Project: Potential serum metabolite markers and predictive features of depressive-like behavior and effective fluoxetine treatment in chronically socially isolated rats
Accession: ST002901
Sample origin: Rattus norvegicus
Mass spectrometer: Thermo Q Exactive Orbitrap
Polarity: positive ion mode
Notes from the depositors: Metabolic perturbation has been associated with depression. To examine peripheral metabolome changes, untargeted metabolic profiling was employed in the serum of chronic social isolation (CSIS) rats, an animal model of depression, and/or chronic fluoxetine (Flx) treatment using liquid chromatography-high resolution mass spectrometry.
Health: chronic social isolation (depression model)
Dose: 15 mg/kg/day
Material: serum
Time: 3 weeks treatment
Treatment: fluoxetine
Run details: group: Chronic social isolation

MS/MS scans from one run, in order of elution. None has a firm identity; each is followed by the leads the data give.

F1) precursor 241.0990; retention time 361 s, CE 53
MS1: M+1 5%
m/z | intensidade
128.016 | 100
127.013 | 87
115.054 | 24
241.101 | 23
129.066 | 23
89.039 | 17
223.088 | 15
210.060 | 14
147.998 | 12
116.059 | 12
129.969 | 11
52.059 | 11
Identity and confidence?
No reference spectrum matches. Formula: undetermined.

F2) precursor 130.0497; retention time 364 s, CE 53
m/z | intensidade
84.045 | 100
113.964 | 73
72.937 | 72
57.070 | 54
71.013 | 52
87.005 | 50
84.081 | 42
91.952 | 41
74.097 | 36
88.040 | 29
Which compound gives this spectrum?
Ion formula C5H8NO3+; adduct and structure open. Much of the strong signal is not assigned to this ion. The spectrum may be mixed.

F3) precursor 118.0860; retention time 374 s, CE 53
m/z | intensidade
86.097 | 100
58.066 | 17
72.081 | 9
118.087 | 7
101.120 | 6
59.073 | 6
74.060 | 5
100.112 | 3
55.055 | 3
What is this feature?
Ion formula C5H12NO2+; adduct and structure open. The spectrum may be mixed.

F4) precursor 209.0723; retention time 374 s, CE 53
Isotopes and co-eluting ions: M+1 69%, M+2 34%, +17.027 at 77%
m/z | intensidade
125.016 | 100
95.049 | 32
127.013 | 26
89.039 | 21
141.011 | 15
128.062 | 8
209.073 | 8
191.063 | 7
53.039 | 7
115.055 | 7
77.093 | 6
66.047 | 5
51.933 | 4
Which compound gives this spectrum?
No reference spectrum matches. Formula: undetermined. Precursor loses C5H8 to 141.011.

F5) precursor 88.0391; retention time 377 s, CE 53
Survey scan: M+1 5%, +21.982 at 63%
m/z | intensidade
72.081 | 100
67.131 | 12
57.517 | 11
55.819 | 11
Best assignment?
Ion formula C3H6NO2+; adduct and structure open. This scan alone may not settle the call. Much of the strong signal is not assigned to this ion.

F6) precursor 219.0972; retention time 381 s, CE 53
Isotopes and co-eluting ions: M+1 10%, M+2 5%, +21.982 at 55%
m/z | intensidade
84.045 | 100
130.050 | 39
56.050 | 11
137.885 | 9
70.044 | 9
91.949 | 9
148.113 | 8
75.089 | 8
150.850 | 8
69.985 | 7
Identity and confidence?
Tentatively CC(NC(=O)CCC(N)C(=O)O)C(=O)O (C8H14N2O5, [M+H]+). This scan alone may not settle the call.
Ranked candidates for C8H14N2O5 [M+H]+: 0.54 CC(NC(=O)CCC(N)C(=O)O)C(=O)O | 0.10 Alanine glutamate, CC(N)C(=O)NC(CCC(=O)O)C(=O)O | 0.36 not listed
Peak assignments: 56.050 C3H6N+ | 84.045 C4H6NO+ | 130.050 C5H8NO3+ (C3H7NO2 lost)

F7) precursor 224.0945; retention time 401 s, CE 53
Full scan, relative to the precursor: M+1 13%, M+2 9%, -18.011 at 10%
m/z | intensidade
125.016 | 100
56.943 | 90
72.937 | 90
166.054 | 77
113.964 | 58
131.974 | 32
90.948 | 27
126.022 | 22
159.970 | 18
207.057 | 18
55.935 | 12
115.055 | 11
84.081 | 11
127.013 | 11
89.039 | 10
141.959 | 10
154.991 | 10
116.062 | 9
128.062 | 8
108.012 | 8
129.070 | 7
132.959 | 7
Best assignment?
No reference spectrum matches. Formula: undetermined.

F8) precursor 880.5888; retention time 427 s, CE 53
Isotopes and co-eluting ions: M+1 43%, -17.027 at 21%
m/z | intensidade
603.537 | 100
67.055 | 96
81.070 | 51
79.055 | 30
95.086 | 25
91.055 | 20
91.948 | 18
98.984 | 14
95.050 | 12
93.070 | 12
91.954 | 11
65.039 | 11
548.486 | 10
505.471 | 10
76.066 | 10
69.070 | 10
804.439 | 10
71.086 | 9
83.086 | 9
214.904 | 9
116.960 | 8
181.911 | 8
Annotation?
Tentative composition C45H87NO13P+.
Peak assignments: 65.039 C5H5+ | 67.055 C5H7+ | 69.070 C5H9+ | 71.086 C5H11+ | 79.055 C6H7+ | 81.070 C6H9+ | 83.086 C6H11+ | 91.055 C7H7+ | 93.070 C7H9+ | 95.050 C6H7O+ | 95.086 C7H11+ | 98.984 H4O4P+ | 603.537 C39H71O4+

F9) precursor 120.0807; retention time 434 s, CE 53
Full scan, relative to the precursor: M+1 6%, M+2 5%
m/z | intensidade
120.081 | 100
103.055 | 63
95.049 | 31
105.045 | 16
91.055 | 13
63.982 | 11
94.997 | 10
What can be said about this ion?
Ion formula C8H10N+; adduct and structure open. This scan alone may not settle the call.
Peak assignments: 91.055 C7H7+ (CH3N lost) | 103.055 C8H7+ (NH3 lost) | 120.081 C8H10N+ (precursor)

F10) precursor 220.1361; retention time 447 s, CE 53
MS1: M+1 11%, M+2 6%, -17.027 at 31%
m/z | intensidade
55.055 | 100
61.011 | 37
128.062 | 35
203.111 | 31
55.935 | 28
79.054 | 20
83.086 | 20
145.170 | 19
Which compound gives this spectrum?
Tentative composition C10H22NO2S+.
Ranked candidates for C10H21NO2S [M+H]+: 0.11 (9-amino-9-oxononyl)-methyl-oxidosulfanium, C[S+]([O-])CCCCCCCCC(N)=O | 0.89 not listed
Peak assignments: 55.055 C4H7+ | 61.011 C2H5S+ | 79.054 C6H7+ | 83.086 C6H11+ | 203.111 C10H19O2S+ (NH3 lost)

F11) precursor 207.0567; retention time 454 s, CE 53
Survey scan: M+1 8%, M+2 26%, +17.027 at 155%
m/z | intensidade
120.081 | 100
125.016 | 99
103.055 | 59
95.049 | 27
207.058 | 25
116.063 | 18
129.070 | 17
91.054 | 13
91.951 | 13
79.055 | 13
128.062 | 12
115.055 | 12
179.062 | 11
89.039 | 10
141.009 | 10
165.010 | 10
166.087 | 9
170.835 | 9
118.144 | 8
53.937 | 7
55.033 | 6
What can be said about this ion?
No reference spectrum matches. Formula: undetermined. Precursor loses CO to 179.062.

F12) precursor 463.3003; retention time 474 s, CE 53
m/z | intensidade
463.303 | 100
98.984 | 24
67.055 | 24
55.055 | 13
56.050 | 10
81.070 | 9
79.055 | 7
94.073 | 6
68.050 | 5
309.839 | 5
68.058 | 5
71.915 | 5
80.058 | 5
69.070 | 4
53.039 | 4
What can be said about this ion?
Tentative composition C22H43N2O8+. Another ion of the same compound would help confirm this.
Peak assignments: 53.039 C4H5+ | 55.055 C4H7+ | 56.050 C3H6N+ | 67.055 C5H7+ | 68.050 C4H6N+ | 69.070 C5H9+ | 79.055 C6H7+ | 81.070 C6H9+ | 463.303 C22H43N2O8+ (precursor)

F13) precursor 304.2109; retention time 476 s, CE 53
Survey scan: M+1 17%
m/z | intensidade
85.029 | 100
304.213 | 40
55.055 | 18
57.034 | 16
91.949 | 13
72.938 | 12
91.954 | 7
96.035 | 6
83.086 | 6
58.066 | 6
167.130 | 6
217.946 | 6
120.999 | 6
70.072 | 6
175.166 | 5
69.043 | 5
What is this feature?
Tentative composition C15H30NO5+.
Peak assignments: 55.055 C4H7+ | 57.034 C3H5O+ | 58.066 C3H8N+ | 83.086 C6H11+ | 85.029 C4H5O2+ | 304.213 C15H30NO5+ (precursor)

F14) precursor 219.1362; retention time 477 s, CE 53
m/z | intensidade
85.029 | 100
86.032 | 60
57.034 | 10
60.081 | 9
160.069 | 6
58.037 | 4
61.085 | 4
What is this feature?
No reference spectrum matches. Formula: undetermined. The spectrum may be mixed.

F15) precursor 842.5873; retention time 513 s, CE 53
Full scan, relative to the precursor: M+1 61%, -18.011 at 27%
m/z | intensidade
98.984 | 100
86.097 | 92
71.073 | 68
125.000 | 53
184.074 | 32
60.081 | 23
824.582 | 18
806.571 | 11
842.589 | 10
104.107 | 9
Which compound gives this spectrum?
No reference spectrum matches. Formula: undetermined. Precursor loses H2O to 824.582, 2 H2O to 806.571.

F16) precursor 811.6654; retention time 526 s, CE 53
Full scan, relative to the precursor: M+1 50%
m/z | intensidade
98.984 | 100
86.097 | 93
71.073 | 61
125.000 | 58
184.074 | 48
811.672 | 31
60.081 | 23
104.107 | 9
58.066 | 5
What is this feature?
Tentatively the lipid SM 42:3;O2 (C47H92N2O6P, [M]+).
Peak assignments: 58.066 C3H8N+ | 60.081 C3H10N+ | 86.097 C5H12N+ | 98.984 H4O4P+ | 104.107 C5H14NO+ | 125.000 C2H6O4P+ | 184.074 C5H15NO4P+ | 811.672 C47H92N2O6P+ (precursor)

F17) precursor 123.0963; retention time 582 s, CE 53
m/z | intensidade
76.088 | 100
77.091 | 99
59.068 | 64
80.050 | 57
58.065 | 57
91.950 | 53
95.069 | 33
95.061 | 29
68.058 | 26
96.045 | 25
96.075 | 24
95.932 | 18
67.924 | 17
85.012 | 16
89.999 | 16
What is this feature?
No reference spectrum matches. Formula: undetermined. Precursor loses CH2O2 to 77.091. The spectrum may be mixed.

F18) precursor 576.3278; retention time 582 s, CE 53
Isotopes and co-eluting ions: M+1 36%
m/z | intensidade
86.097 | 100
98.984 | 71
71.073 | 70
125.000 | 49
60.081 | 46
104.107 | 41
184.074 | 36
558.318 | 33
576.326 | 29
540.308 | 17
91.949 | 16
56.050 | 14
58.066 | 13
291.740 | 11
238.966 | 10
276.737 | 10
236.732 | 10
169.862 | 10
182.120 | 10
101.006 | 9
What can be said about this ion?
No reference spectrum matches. Tentative formulas, best first: C26H52NNaO9P+, score 0.56. Top candidate: [M+Na]+ of C26H52NO9P. Assuming C26H52NNaO9P+: fragments: 558.318 C26H50NNaO8P+, 104.107 C5H14NO+, 86.097 C5H12N+, 60.081 C3H10N+, 58.066 C3H8N+, 56.050 C3H6N+.

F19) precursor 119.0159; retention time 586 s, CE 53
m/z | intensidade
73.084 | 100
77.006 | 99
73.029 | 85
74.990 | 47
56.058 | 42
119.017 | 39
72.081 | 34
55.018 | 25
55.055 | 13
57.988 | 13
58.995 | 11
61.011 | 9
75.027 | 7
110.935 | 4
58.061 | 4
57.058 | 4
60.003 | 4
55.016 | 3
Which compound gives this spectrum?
Ion formula C4H7O2S+; adduct and structure open. Another ion of the same compound would help confirm this. The spectrum may be mixed.
Peak assignments: 55.018 C3H3O+ (CH4OS lost) | 55.055 C4H7+ (O2S lost) | 58.995 C2H3S+ (C2H4O2 lost) | 61.011 C2H5S+ (C2H2O2 lost) | 73.029 C3H5O2+ (CH2S lost) | 74.990 C2H3OS+ (C2H4O lost) | 75.027 C3H7S+ (CO2 lost) | 77.006 C2H5OS+ (C2H2O lost) | 119.017 C4H7O2S+ (precursor)

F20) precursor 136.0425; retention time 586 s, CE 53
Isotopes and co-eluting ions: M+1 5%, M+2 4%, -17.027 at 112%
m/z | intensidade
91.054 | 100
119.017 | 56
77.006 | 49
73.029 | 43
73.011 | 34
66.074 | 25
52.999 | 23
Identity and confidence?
Ion formula C4H10NO2S+; adduct and structure open. Likely class: Carboxylic acids and derivatives.
Peak assignments: 73.011 C3H5S+ (CH5NO2 lost) | 73.029 C3H5O2+ (CH5NS lost) | 77.006 C2H5OS+ (C2H5NO lost) | 119.017 C4H7O2S+ (NH3 lost)

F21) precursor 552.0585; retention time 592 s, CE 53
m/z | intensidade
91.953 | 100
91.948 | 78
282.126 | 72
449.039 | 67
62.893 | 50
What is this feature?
Reads as inorganic or metal-containing ion.

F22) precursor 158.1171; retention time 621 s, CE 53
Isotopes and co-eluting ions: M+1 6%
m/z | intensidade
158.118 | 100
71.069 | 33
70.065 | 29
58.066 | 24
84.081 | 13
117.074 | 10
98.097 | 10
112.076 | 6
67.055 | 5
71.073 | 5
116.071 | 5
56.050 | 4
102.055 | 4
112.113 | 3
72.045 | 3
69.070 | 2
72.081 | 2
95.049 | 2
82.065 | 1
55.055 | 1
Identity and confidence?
Ion formula C8H16NO2+; adduct and structure open.
Peak assignments: 56.050 C3H6N+ | 58.066 C3H8N+ | 67.055 C5H7+ (C3H9NO2 lost) | 69.070 C5H9+ (C3H7NO2 lost) | 70.065 C4H8N+ (C4H8O2 lost) | 72.045 C3H6NO+ (C5H10O lost) | 72.081 C4H10N+ (C4H6O2 lost) | 82.065 C5H8N+ (C3H8O2 lost) | 84.081 C5H10N+ (C3H6O2 lost) | 95.049 C6H7O+ (C2H9NO lost) | 98.097 C6H12N+ (C2H4O2 lost) | 102.055 C4H8NO2+ (C4H8 lost) | 112.076 C6H10NO+ (C2H6O lost) | 112.113 C7H14N+ (CH2O2 lost) | 116.071 C5H10NO2+ (C3H6 lost) | 158.118 C8H16NO2+ (precursor)
